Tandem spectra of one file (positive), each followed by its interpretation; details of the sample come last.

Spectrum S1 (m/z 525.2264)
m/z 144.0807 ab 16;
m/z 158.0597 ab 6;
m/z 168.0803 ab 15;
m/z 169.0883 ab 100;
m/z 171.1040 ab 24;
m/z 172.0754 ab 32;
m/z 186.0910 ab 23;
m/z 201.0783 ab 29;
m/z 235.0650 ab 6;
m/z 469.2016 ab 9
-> Fragments with one fitting formula: 144.0807 C10H10N+. RT 13.5 min.

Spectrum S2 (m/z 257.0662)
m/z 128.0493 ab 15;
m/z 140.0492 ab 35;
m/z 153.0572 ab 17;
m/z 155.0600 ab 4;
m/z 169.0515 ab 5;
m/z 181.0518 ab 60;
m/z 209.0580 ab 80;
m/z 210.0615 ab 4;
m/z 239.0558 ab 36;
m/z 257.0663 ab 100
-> C12H9N4O3+; most likely C12H8N4O3 as [M+H]+. No structure assigned. Confidence 0.73. RT 13.5 min.
Annotated peaks: 257.0663 C12H9N4O3+ (precursor); 169.0515 C9H5N4+; 153.0572 C11H7N+•; 140.0492 C10H6N+; 128.0493 C9H6N+

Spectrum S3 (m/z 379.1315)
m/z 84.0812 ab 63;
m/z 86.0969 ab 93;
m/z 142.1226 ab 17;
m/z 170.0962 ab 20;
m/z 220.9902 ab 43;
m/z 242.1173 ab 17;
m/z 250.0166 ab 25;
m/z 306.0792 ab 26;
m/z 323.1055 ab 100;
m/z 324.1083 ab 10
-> C18H23N2O5S+; most likely C18H22N2O5S as [M+H]+. No structure assigned. Confidence 0.81. RT 13.5 min.
Annotated peaks: 250.0166 C11H8NO4S+; 242.1173 C15H16NO2+; 170.0962 C12H12N+; 142.1226 C8H16NO+; 86.0969 C5H12N+; 84.0812 C5H10N+

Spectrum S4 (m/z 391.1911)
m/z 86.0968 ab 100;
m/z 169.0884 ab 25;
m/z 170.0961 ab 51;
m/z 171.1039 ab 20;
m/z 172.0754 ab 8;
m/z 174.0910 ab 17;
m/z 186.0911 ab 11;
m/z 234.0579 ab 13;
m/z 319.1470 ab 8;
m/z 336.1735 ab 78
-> Fragments with one fitting formula: 86.0968 C5H12N+. RT 13.5 min.

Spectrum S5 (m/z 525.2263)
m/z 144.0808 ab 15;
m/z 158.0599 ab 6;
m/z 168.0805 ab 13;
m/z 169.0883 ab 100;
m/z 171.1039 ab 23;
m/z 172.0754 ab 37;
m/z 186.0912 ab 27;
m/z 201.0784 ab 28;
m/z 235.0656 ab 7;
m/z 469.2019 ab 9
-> Fragments with one fitting formula: 144.0808 C10H10N+. RT 13.5 min.

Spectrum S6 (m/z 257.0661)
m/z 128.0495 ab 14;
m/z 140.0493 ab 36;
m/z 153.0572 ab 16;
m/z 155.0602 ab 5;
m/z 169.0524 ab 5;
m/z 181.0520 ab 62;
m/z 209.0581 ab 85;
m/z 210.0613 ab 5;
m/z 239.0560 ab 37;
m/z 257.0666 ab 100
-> C12H9N4O3+; most likely C12H8N4O3 as [M+H]+. No structure assigned. Confidence 0.73. RT 13.5 min.
Annotated peaks: 257.0666 C12H9N4O3+ (precursor); 239.0560 C12H7N4O2+; 153.0572 C11H7N+•; 140.0493 C10H6N+; 128.0495 C9H6N+

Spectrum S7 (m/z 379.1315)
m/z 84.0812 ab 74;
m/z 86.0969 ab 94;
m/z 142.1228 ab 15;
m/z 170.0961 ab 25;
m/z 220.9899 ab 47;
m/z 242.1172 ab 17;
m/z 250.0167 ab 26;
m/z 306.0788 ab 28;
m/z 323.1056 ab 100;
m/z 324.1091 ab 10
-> C18H23N2O5S+; most likely C18H22N2O5S as [M+H]+. No structure assigned. Confidence 0.81. RT 13.5 min.
Annotated peaks: 250.0167 C11H8NO4S+; 242.1172 C15H16NO2+; 170.0961 C12H12N+; 142.1228 C8H16NO+; 86.0969 C5H12N+; 84.0812 C5H10N+

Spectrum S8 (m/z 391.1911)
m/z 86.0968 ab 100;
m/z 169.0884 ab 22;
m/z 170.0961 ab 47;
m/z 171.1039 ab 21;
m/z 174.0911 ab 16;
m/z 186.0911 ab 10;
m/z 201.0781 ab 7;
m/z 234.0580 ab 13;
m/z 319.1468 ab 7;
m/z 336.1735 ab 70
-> Fragments with one fitting formula: 86.0968 C5H12N+. RT 13.5 min.

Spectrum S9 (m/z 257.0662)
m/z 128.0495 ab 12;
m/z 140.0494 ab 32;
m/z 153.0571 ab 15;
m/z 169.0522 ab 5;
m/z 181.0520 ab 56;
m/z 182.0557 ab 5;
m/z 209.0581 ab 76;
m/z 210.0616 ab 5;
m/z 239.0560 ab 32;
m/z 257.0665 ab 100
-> C12H9N4O3+; most likely C12H8N4O3 as [M+H]+. No structure assigned. Confidence 0.73. RT 13.5 min.
Annotated peaks: 257.0665 C12H9N4O3+ (precursor); 239.0560 C12H7N4O2+; 169.0522 C9H5N4+; 153.0571 C11H7N+•; 140.0494 C10H6N+; 128.0495 C9H6N+

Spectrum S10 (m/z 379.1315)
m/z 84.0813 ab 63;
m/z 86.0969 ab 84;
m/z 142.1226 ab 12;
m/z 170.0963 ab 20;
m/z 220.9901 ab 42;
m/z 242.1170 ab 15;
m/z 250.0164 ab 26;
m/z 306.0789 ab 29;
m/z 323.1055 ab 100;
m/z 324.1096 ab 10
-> C18H23N2O5S+; most likely C18H22N2O5S as [M+H]+. No structure assigned. Confidence 0.81. RT 13.5 min.
Annotated peaks: 170.0963 C12H12N+; 142.1226 C8H16NO+; 86.0969 C5H12N+; 84.0813 C5H10N+

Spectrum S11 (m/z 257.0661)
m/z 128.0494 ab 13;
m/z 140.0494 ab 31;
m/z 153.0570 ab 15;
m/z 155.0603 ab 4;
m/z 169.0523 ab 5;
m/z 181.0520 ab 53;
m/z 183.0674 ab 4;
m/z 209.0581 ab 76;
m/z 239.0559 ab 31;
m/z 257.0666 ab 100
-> C12H9N4O3+; most likely C12H8N4O3 as [M+H]+. No structure assigned. Confidence 0.73. RT 13.6 min.
Annotated peaks: 257.0666 C12H9N4O3+ (precursor); 183.0674 C10H7N4+; 153.0570 C11H7N+•; 140.0494 C10H6N+; 128.0494 C9H6N+

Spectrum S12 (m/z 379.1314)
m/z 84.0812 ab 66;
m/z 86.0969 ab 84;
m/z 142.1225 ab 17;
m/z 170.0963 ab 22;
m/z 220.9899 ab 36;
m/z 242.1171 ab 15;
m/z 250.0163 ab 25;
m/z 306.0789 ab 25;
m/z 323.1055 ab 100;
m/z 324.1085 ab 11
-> C18H23N2O5S+; most likely C18H22N2O5S as [M+H]+. No structure assigned. Confidence 0.81. RT 13.6 min.
Annotated peaks: 170.0963 C12H12N+; 142.1225 C8H16NO+; 86.0969 C5H12N+; 84.0812 C5H10N+

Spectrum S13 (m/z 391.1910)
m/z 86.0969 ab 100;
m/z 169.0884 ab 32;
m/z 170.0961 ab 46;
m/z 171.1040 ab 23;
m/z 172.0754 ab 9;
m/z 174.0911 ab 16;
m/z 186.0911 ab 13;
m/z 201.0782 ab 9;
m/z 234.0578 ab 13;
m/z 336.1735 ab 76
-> Fragments with one fitting formula: 86.0969 C5H12N+. RT 13.6 min.

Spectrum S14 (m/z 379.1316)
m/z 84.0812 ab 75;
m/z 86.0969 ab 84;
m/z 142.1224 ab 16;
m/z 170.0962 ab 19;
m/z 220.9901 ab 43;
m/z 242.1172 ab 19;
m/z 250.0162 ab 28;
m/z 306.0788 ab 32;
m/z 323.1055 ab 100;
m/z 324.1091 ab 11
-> C18H23N2O5S+; most likely C18H22N2O5S as [M+H]+. No structure assigned. Confidence 0.81. RT 13.6 min.
Annotated peaks: 170.0962 C12H12N+; 142.1224 C8H16NO+; 86.0969 C5H12N+; 84.0812 C5H10N+

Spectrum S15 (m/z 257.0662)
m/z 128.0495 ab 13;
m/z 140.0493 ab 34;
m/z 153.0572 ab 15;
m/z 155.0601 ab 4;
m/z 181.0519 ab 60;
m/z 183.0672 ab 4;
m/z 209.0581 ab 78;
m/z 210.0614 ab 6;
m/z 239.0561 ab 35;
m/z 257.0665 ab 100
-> C12H9N4O3+; most likely C12H8N4O3 as [M+H]+. No structure assigned. Confidence 0.73. RT 13.6 min.
Annotated peaks: 257.0665 C12H9N4O3+ (precursor); 239.0561 C12H7N4O2+; 183.0672 C10H7N4+; 153.0572 C11H7N+•; 140.0493 C10H6N+; 128.0495 C9H6N+

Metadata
Source given for the study: environmental samples
Method: carboxylic derivatization
Project: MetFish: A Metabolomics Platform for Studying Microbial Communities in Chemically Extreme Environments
